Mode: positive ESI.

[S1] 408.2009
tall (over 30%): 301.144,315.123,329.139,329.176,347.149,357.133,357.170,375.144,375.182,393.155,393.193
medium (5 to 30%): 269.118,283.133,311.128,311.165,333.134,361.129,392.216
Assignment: Reads as metal adduct ion. (p = 0.80). tR 358 s.

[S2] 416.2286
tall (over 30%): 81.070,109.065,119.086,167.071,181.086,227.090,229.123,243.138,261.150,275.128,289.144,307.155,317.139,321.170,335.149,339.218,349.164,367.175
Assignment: Ion formula probably C20H34NO8+. This scan alone may not settle the call. (p = 0.75). tR 541 s.
Fragment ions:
  81.070 = C6H9+
  109.065 = C7H9O+
  119.086 = C9H11+
  167.071 = C9H11O3+
  181.086 = C10H13O3+
  289.144 = C17H21O4+
  307.155 = C17H23O5+
  317.139 = C18H21O5+ (C2H13NO3 lost)
  321.170 = C18H25O5+ (C2H9NO3 lost)
  335.149 = C18H23O6+ (C2H11NO2 lost)
  339.218 = C19H31O5+ (CH3NO3 lost)
  349.164 = C19H25O6+ (CH9NO2 lost)
  367.175 = C19H27O7+ (CH7NO lost)

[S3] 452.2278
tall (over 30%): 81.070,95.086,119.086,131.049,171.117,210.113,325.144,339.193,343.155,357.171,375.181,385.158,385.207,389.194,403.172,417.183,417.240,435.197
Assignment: Ion formula probably C23H34NO8+. This ion alone may not settle the call. (p = 0.67). tR 550 s.
Fragment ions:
  81.070 = C6H9+
  95.086 = C7H11+
  119.086 = C9H11+
  131.049 = C9H7O+
  171.117 = C13H15+
  210.113 = C11H16NO3+
  325.144 = C20H21O4+
  343.155 = C20H23O5+
  357.171 = C21H25O5+ (C2H9NO3 lost)
  375.181 = C21H27O6+ (C2H7NO2 lost)

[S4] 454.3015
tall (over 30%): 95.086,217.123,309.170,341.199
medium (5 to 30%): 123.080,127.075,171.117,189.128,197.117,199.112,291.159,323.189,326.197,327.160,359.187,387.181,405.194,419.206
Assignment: Ion formula probably C21H44NO9+. This ion alone may not settle the call. Some main peaks are unassigned, so the spectrum may be mixed. tR 551 s.

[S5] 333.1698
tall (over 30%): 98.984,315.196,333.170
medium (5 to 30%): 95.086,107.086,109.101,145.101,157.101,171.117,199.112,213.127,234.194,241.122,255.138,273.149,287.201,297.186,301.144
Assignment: Composition C19H25O5+; not identified further. Possibly formed in the source. (p = 0.96). tR 564 s.
Fragment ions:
  95.086 = C7H11+
  107.086 = C8H11+
  109.101 = C8H13+
  145.101 = C11H13+
  157.101 = C12H13+
  171.117 = C13H15+
  199.112 = C14H15O+
  213.127 = C15H17O+
  241.122 = C16H17O2+ (C3H8O3 lost)
  255.138 = C17H19O2+ (C2H6O3 lost)
  273.149 = C17H21O3+ (C2H4O2 lost)
  301.144 = C18H21O4+ (CH4O lost)
  333.170 = precursor

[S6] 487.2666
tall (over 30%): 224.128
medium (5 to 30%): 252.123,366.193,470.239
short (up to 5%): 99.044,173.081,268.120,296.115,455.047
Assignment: Likely formula C23H35NO9 ([M+NH4]+, ion C23H39N2O9+). (p = 0.74). tR 568 s.
Fragment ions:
  99.044 = C5H7O2+
  224.128 = C12H18NO3+
  252.123 = C13H18NO4+
  366.193 = C19H28NO6+
  470.239 = C23H36NO9+ (NH3 lost)

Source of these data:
Source given for the study: environmental samples
Mass spectrometer: Q Exactive
Study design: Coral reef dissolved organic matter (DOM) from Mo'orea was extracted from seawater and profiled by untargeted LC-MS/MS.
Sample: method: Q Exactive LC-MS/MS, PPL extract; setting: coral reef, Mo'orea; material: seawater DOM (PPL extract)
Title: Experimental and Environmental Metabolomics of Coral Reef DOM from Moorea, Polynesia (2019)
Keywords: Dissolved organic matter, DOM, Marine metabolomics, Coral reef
